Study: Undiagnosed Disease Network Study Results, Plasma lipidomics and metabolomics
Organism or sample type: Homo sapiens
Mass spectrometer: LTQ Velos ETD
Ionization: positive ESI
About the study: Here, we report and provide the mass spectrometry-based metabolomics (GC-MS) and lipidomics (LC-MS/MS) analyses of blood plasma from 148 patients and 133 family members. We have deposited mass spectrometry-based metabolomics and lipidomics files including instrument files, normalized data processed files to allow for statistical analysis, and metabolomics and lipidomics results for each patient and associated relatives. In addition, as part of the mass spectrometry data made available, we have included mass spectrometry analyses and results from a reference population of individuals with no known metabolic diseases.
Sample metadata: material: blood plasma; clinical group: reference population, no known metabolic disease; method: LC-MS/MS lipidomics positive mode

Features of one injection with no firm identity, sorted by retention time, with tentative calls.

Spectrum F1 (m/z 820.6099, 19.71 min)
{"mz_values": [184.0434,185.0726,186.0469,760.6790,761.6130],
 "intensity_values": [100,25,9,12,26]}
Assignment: Tentative composition C48H85NO7P+. What was isolated is the M+2 isotope of that ion.

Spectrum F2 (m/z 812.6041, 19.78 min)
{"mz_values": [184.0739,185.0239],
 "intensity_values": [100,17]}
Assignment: A weak lead: PC 38:4, C46H84NO8P, [M+H]+. What was isolated is the M+2 isotope of that ion.

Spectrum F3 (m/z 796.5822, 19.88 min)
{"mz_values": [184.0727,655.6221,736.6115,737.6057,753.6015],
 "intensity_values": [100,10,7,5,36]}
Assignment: Tentative composition C45H83NO8P+. Class: Glycerophospholipids.
Fragment ions: 184.0727: C5H15NO4P+

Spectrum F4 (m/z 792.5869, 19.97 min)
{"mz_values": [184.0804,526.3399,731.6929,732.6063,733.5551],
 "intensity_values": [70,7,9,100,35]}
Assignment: Likely the lipid PC 38:4 (C46H84NO8P, [M+H-H2O]+).

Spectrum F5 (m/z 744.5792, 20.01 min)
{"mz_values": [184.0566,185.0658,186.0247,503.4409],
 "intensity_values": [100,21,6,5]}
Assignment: Tentative composition C42H81NO7P+. What was isolated is the M+2 isotope of that ion.

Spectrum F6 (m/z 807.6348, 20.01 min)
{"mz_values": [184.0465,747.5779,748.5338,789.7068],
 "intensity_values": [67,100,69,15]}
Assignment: Tentative composition C47H88N2O6P+. This scan alone may not settle the call.

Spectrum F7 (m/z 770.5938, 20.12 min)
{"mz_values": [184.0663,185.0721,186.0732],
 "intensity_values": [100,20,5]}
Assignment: Tentative composition C44H83NO7P+. What was isolated is the M+2 isotope of that ion.

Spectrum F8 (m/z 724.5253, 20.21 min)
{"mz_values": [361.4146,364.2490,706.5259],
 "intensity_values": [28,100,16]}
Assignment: Ion formula C41H75NO7P+; adduct and structure open. This scan alone may not settle the call.
